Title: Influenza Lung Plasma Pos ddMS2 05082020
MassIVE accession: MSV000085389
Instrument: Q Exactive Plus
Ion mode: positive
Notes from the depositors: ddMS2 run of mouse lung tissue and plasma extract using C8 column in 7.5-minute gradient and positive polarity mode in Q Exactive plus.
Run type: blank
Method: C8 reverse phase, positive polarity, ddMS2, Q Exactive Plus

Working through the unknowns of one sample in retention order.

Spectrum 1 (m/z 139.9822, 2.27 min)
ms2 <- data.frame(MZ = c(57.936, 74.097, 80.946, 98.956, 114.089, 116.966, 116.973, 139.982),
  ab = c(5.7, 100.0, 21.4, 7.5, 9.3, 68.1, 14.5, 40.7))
Reads as inorganic or metal-containing ion.

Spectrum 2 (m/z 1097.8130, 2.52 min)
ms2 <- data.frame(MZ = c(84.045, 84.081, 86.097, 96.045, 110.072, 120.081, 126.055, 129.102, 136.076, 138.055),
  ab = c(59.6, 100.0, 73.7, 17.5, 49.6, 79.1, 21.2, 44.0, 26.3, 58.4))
Low-mass fragments fit 138.055 C7H8NO2+, 136.076 C8H10NO+, 129.102 C6H13N2O+, 126.055 C6H8NO2+, 120.081 C8H10N+, 110.072 C5H8N3+, 96.045 C5H6NO+, 86.097 C5H12N+, 84.081 C5H10N+, 84.045 C4H6NO+. Formula: undetermined. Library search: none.

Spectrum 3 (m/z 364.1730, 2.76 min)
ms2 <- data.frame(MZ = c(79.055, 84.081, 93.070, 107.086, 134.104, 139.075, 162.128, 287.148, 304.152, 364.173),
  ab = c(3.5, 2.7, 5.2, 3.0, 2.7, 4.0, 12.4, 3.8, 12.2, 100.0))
C17H27NNaO6+; most likely C17H27NO6 as [M+Na]+. No structure assigned.
Annotated peaks: 79.055 C6H7+; 84.081 C5H10N+; 93.070 C7H9+; 107.086 C8H11+; 139.075 C8H11O2+; 162.128 C11H16N+; 287.148 C12H24NaO6+; 364.173 precursor
